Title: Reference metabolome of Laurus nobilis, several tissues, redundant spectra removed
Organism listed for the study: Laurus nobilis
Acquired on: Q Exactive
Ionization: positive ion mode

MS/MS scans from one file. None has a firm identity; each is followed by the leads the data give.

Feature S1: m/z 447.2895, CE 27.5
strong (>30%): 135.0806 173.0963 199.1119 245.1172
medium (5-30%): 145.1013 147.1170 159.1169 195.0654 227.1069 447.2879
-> Best ion formula, uncertain: C30H39O3+. Estimated probability 0.76.
Annotated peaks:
- 447.2879 precursor
- 245.1172 C15H17O3+
- 227.1069 C15H15O2+
- 199.1119 C14H15O+
- 173.0963 C12H13O+
- 159.1169 C12H15+
- 147.1170 C11H15+
- 145.1013 C11H13+
- 135.0806 C9H11O+

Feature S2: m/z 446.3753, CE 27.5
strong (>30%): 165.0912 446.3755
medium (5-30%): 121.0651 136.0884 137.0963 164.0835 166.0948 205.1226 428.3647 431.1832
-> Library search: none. Tentative formulas, best first: C27H48N3O2+ (score 0.54, explains 58%). Top candidate: [M+H]+ of C27H47N3O2. Under C27H48N3O2+: fragments: 428.3647 C27H46N3O+, 205.1226 C13H17O2+, 165.0912 C10H13O2+, 137.0963 C9H13O+, 121.0651 C8H9O+.

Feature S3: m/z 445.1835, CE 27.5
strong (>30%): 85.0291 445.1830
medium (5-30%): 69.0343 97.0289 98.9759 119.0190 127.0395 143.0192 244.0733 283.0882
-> Best ion formula, uncertain: C22H30NaO8+. Estimated probability 0.59.
Annotated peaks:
- 445.1830 precursor
- 244.0733 C14H12O4+•
- 143.0192 C2H7O7+
- 127.0395 C6H7O3+
- 97.0289 C5H5O2+
- 85.0291 C4H5O2+
- 69.0343 C4H5O+

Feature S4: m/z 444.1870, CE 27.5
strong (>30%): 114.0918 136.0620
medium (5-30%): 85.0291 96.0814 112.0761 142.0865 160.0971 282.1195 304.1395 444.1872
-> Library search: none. No confident formula. Fragments with one fitting formula: 160.0971 C7H14NO3+, 142.0865 C7H12NO2+, 136.0620 C5H6N5+, 114.0918 C6H12NO+, 112.0761 C6H10NO+, 96.0814 C6H10N+.

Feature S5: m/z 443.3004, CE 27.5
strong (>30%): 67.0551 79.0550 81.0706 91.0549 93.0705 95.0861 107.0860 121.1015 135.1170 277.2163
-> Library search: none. No confident formula. Fragments with one fitting formula: 135.1170 C10H15+, 121.1015 C9H13+, 107.0860 C8H11+, 95.0861 C7H11+, 93.0705 C7H9+, 91.0549 C7H7+.

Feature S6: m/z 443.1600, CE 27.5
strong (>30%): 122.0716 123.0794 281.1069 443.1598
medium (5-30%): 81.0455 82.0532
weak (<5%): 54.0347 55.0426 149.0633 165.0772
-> Best ion formula, uncertain: C18H27N4O7S+. Estimated probability 0.67.
Ranked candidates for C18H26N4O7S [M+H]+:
- Cc1ncc(Cn2c(C)c(CCOC3OC(CO)C(O)C(O)C3O)sc2=O)c(N)n1 (in silico) 0.17
- other 0.83
Annotated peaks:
- 443.1598 precursor
- 281.1069 C12H17N4O2S+ loss of C6H10O5
- 123.0794 C6H9N3+•
- 122.0716 C6H8N3+
- 81.0455 C4H5N2+
- 54.0347 C3H4N+

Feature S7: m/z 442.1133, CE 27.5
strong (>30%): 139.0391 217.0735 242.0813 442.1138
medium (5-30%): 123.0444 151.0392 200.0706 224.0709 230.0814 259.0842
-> Reads as calcium adduct ion (CaC16H24N3O9+). Estimated probability 0.57.

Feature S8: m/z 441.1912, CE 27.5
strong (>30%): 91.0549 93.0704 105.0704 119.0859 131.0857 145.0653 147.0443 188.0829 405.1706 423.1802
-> Best ion formula, uncertain: C25H29O7+. Estimated probability 0.83.
Annotated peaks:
- 423.1802 C25H27O6+ loss of H2O
- 405.1706 C25H25O5+ loss of 2 H2O
- 188.0829 C12H12O2+•
- 147.0443 C9H7O2+
- 145.0653 C10H9O+
- 131.0857 C10H11+
- 119.0859 C9H11+
- 105.0704 C8H9+
- 93.0704 C7H9+
- 91.0549 C7H7+

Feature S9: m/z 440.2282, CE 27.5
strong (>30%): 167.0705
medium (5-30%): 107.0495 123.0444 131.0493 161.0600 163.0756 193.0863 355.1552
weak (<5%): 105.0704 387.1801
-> Tentatively 5,5'-Dimethoxysecoisolariciresinol, COc1cc(CC(CO)C(CO)Cc2cc(OC)c(O)c(OC)c2)cc(OC)c1O (C22H30O8, [M+NH4]+). Estimated probability 0.53.
Ranked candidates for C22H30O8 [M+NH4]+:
- 5,5'-Dimethoxysecoisolariciresinol, COc1cc(CC(CO)C(CO)Cc2cc(OC)c(O)c(OC)c2)cc(OC)c1O 0.53
- other 0.47
Annotated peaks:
- 387.1801 C22H27O6+ loss of 2 H2O + NH3
- 355.1552 C21H23O5+ loss of CH11NO3
- 193.0863 C11H13O3+
- 167.0705 C9H11O3+
- 163.0756 C10H11O2+
- 161.0600 C10H9O2+
- 131.0493 C9H7O+
- 123.0444 C7H7O2+
- 107.0495 C7H7O+
- 105.0704 C8H9+

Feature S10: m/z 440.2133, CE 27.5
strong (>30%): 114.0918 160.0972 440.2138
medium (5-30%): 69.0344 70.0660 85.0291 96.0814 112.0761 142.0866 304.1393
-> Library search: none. Tentative formulas, best first: C18H34NO11+ (score 0.55, explains 64%). Under C18H34NO11+: peaks explained: 304.1393 C13H22NO7+, 160.0972 C7H14NO3+, 85.0291 C4H5O2+, 69.0344 C4H5O+.

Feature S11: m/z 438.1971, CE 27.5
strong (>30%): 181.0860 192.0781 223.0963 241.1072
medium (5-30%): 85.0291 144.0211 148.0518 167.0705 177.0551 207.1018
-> [M+NH4]+ of C18H28O11; a weak lead is COc1cc(C(O)C(CO)OC2OC(CO)C(O)C(O)C2O)cc(OC)c1OC or something close to it. Estimated probability 0.50.
Annotated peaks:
- 241.1072 C12H17O5+ loss of C6H15NO6
- 223.0963 C12H15O4+
- 207.1018 C12H15O3+
- 192.0781 C11H12O3+•
- 181.0860 C10H13O3+
- 177.0551 C10H9O3+
- 167.0705 C9H11O3+
- 85.0291 C4H5O2+

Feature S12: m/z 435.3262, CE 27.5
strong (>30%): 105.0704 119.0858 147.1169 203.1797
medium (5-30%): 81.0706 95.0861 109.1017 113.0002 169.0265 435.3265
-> Best ion formula, uncertain: C30H43O2+. Estimated probability 0.90.
Annotated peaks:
- 435.3265 precursor
- 203.1797 C15H23+
- 147.1169 C11H15+
- 119.0858 C9H11+
- 109.1017 C8H13+
- 105.0704 C8H9+
- 95.0861 C7H11+
- 81.0706 C6H9+

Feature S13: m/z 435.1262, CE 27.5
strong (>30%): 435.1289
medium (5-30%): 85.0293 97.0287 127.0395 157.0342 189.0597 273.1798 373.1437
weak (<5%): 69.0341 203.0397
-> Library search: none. No confident formula. Fragments with one fitting formula: 127.0395 C6H7O3+, 97.0287 C5H5O2+, 69.0341 C4H5O+.

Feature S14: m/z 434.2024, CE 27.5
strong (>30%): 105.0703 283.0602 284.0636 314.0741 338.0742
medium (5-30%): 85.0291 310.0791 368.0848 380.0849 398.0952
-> Composition C19H32NO10+; not identified further.

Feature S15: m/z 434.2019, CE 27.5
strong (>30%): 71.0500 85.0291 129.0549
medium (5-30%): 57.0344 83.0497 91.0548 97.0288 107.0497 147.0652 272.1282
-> [M+NH4]+ of C19H28O10; a weak lead is CC1OC(OC2C(OCc3ccccc3)OC(CO)C(O)C2O)C(O)C(O)C1O or something close to it. Estimated probability 0.52.
Ranked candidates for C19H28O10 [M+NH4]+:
- hydrangeifolin I, CC1OC(OCC2OC(OCc3ccccc3)C(O)C(O)C2O)C(O)C(O)C1O 0.15
- CC1OC(OC2C(OCc3ccccc3)OC(CO)C(O)C2O)C(O)C(O)C1O 0.12
- other 0.73
Annotated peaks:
- 272.1282 C16H18NO3+ loss of C3H14O7
- 147.0652 C6H11O4+
- 129.0549 C6H9O3+
- 107.0497 C7H7O+
- 97.0288 C5H5O2+
- 91.0548 C7H7+
- 85.0291 C4H5O2+
- 83.0497 C5H7O+
- 71.0500 C4H7O+
- 57.0344 C3H5O+

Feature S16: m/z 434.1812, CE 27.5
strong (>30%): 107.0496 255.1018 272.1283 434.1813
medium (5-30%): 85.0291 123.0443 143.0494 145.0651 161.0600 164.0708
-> [M+H]+ of C22H27NO8; a weak lead is OCC1OC(Oc2ccc(CC3NCCc4cc(O)c(O)cc43)cc2)C(O)C(O)C1O or something close to it. Likely class: Isoquinolines and derivatives. Estimated probability 0.53.
Ranked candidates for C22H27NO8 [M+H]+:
- OCC1OC(Oc2ccc(CC3NCCc4cc(O)c(O)cc43)cc2)C(O)C(O)C1O 0.53
- other 0.47
Annotated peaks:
- 434.1813 precursor
- 272.1283 C16H18NO3+ loss of C6H10O5
- 255.1018 C16H15O3+ loss of C6H13NO5
- 164.0708 C9H10NO2+
- 161.0600 C10H9O2+
- 145.0651 C10H9O+
- 143.0494 C10H7O+
- 123.0443 C7H7O2+
- 107.0496 C7H7O+
- 85.0291 C4H5O2+

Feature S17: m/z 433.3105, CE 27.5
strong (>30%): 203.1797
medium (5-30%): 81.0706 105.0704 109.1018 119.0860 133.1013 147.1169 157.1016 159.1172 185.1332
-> Best ion formula, uncertain: C30H41O2+. Estimated probability 0.78.
Annotated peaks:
- 203.1797 C15H23+
- 185.1332 C14H17+
- 159.1172 C12H15+
- 157.1016 C12H13+
- 147.1169 C11H15+
- 133.1013 C10H13+
- 119.0860 C9H11+
- 109.1018 C8H13+
- 105.0704 C8H9+
- 81.0706 C6H9+

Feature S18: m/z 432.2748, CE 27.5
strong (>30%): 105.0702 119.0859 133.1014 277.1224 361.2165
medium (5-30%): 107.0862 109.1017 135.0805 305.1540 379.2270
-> Best ion formula, uncertain: C25H38NO5+. Estimated probability 0.83.
Annotated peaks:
- 379.2270 C25H31O3+ loss of 2 H2O + NH3
- 361.2165 C25H29O2+ loss of H9NO3
- 135.0805 C9H11O+
- 133.1014 C10H13+
- 119.0859 C9H11+
- 109.1017 C8H13+
- 107.0862 C8H11+
- 105.0702 C8H9+

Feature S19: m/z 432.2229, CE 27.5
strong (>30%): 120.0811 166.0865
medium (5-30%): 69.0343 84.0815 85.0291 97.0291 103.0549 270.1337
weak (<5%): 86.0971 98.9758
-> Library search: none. Tentative formulas, best first: C20H34NO9+ (score 0.69, explains 61%). Under C20H34NO9+: main product ions: 270.1337 C13H20NO5+, 166.0865 C9H12NO2+, 103.0549 C8H7+, 97.0291 C5H5O2+, 85.0291 C4H5O2+, 69.0343 C4H5O+.

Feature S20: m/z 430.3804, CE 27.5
strong (>30%): 164.0835 165.0913 430.3805
medium (5-30%): 109.1016 121.0651 136.0886 137.0963 166.0946 205.1225
weak (<5%): 149.0962
-> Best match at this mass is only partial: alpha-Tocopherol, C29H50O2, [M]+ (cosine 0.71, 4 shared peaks). No confident formula. Fragments with one fitting formula: 137.0963 C9H13O+, 121.0651 C8H9O+, 109.1016 C8H13+.

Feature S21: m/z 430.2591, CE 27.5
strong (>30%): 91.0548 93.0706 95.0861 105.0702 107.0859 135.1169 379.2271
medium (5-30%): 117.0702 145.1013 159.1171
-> Best ion formula, uncertain: C25H36NO5+. Estimated probability 0.70.
Annotated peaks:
- 159.1171 C12H15+
- 145.1013 C11H13+
- 135.1169 C10H15+
- 117.0702 C9H9+
- 107.0859 C8H11+
- 105.0702 C8H9+
- 95.0861 C7H11+
- 93.0706 C7H9+
- 91.0548 C7H7+

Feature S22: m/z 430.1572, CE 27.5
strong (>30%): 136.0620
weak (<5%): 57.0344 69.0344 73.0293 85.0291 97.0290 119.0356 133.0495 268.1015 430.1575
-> [M+H]+ of C16H23N5O9; a weak lead is Nc1ncnc2c1ncn2C1OC(CO)C(OC2OC(CO)C(O)C(O)C2O)C1O or something close to it. Estimated probability 0.51.
Ranked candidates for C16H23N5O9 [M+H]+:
- Nc1ncnc2c1ncn2C1OC(CO)C(OC2OC(CO)C(O)C(O)C2O)C1O 0.24
- Nc1ncnc2c1ncn2C1OC(COC2OC(CO)C(O)C(O)C2O)C(O)C1O (in silico) 0.07
- other 0.69
Annotated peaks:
- 430.1575 precursor
- 136.0620 C5H6N5+

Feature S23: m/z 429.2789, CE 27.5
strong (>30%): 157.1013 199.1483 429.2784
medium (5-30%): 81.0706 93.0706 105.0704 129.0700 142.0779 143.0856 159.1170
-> Best ion formula, uncertain: C30H37O2+. Estimated probability 0.60.
Annotated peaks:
- 429.2784 precursor
- 199.1483 C15H19+
- 159.1170 C12H15+
- 157.1013 C12H13+
- 143.0856 C11H11+
- 142.0779 C11H10+•
- 129.0700 C10H9+
- 105.0704 C8H9+
- 93.0706 C7H9+
- 81.0706 C6H9+

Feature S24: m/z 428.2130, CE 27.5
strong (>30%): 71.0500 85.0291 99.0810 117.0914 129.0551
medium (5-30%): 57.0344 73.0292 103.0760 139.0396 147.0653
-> Best ion formula, uncertain: C17H34NO11+. Estimated probability 0.61.
Annotated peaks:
- 147.0653 C6H11O4+
- 139.0396 C7H7O3+
- 129.0551 C6H9O3+
- 117.0914 C6H13O2+
- 103.0760 C5H11O2+
- 99.0810 C6H11O+
- 85.0291 C4H5O2+
- 73.0292 C3H5O2+
- 71.0500 C4H7O+
- 57.0344 C3H5O+

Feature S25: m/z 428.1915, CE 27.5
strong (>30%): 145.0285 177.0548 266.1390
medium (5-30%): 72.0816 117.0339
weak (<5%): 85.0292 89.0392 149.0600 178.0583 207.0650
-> C20H30NO9+; most likely C20H29NO9 as [M+H]+. No structure assigned. Estimated probability 0.86.
Annotated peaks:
- 266.1390 C14H20NO4+ loss of C6H10O5
- 177.0548 C10H9O3+
- 149.0600 C9H9O2+
- 145.0285 C9H5O2+
- 117.0339 C8H5O+
- 72.0816 C4H10N+

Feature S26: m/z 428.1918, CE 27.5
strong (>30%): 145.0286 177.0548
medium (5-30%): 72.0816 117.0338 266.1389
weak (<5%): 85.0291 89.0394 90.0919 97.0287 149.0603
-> C20H30NO9+; most likely C20H29NO9 as [M+H]+. No structure assigned. Estimated probability 0.86.
Annotated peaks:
- 266.1389 C14H20NO4+ loss of C6H10O5
- 177.0548 C10H9O3+
- 145.0286 C9H5O2+
- 117.0338 C8H5O+
- 72.0816 C4H10N+

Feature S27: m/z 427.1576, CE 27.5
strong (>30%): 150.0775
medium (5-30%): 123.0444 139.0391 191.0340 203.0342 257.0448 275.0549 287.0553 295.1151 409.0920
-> Tentatively CC(O)C(NC(=O)N(C)c1ncnc2c1ncn2C1OC(CO)C(O)C1O)C(=O)O (C16H22N6O8, [M+H]+). Estimated probability 0.54.
Ranked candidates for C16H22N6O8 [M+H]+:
- CC(O)C(NC(=O)N(C)c1ncnc2c1ncn2C1OC(CO)C(O)C1O)C(=O)O 0.54
- other 0.46
Annotated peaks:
- 295.1151 C11H15N6O4+ loss of C5H8O4
- 203.0342 C11H7O4+
- 191.0340 C10H7O4+
- 150.0775 C6H8N5+
- 139.0391 C7H7O3+
- 123.0444 C7H7O2+

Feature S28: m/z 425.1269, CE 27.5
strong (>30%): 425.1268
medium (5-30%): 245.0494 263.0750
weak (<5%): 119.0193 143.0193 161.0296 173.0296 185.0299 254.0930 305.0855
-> C14H26NaO13+; most likely C14H26O13 as [M+Na]+. No structure assigned. Estimated probability 0.80.
Annotated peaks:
- 425.1268 precursor
- 305.0855 C10H18NaO9+ loss of C4H8O4
- 263.0750 C8H16NaO8+ loss of C6H10O5
- 185.0299 C4H9O8+
- 173.0296 C3H9O8+
- 143.0193 C2H7O7+

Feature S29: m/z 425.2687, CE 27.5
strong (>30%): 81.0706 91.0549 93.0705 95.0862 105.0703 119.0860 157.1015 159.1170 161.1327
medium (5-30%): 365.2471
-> Best ion formula, uncertain: C27H37O4+. Estimated probability 0.63.
Annotated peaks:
- 161.1327 C12H17+
- 159.1170 C12H15+
- 157.1015 C12H13+
- 119.0860 C9H11+
- 105.0703 C8H9+
- 95.0862 C7H11+
- 93.0705 C7H9+
- 91.0549 C7H7+
- 81.0706 C6H9+

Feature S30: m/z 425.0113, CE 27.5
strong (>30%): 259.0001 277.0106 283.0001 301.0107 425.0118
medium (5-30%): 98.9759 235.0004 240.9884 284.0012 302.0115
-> Likely metal adduct ion. Estimated probability 0.53.

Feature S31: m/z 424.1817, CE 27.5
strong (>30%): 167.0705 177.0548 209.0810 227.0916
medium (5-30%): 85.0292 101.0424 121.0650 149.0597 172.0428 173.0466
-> [M+NH4]+ of C17H26O11; a weak lead is COc1cc(C(O)C(CO)OC2OC(CO)C(O)C(O)C2O)cc(OC)c1O or something close to it. Estimated probability 0.50.
Ranked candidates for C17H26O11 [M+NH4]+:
- COc1cc(C(O)C(O)CO)cc(OC)c1OC1OC(CO)C(O)C(O)C1O 0.15
- COc1cc(C(O)C(CO)OC2OC(CO)C(O)C(O)C2O)cc(OC)c1O 0.13
- COc1cc(C(OC2OC(CO)C(O)C(O)C2O)C(O)CO)cc(OC)c1O 0.12
- COc1cc(C(O)C(O)COC2OC(CO)C(O)C(O)C2O)cc(OC)c1O 0.03
- other 0.57
Annotated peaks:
- 227.0916 C11H15O5+ loss of C6H15NO6
- 209.0810 C11H13O4+
- 177.0548 C10H9O3+
- 173.0466 C10H7NO2+•
- 167.0705 C9H11O3+
- 149.0597 C9H9O2+
- 121.0650 C8H9O+
- 85.0292 C4H5O2+

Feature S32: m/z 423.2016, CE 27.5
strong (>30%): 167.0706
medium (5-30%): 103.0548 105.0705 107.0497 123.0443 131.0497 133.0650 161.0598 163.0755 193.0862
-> Tentatively 5,5'-Dimethoxysecoisolariciresinol, COc1cc(CC(CO)C(CO)Cc2cc(OC)c(O)c(OC)c2)cc(OC)c1O (C22H30O8, [M+H]+). Estimated probability 0.54.
Ranked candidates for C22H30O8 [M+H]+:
- 5,5'-Dimethoxysecoisolariciresinol, COc1cc(CC(CO)C(CO)Cc2cc(OC)c(O)c(OC)c2)cc(OC)c1O 0.54
- COc1cc(CC(O)C(O)CC(O)CCc2cc(OC)c(O)c(OC)c2)ccc1O 0.04
- other 0.42
Annotated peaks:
- 193.0862 C11H13O3+
- 167.0706 C9H11O3+
- 163.0755 C10H11O2+
- 161.0598 C10H9O2+
- 133.0650 C9H9O+
- 131.0497 C9H7O+
- 123.0443 C7H7O2+
- 107.0497 C7H7O+
- 105.0705 C8H9+
- 103.0548 C8H7+

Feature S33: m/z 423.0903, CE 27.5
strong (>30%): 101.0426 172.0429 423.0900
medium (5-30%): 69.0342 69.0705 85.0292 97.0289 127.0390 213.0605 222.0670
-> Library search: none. No confident formula. Fragments with one fitting formula: 127.0390 C6H7O3+, 97.0289 C5H5O2+.

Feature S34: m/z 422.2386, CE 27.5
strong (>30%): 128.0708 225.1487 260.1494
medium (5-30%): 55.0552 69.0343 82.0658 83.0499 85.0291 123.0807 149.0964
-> Best ion formula, uncertain: C19H36NO9+. Estimated probability 0.78.
Annotated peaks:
- 260.1494 C12H22NO5+ loss of C7H14O4
- 225.1487 C13H21O3+ loss of C6H15NO6
- 149.0964 C10H13O+
- 123.0807 C8H11O+
- 85.0291 C4H5O2+
- 83.0499 C5H7O+
- 69.0343 C4H5O+
- 55.0552 C4H7+
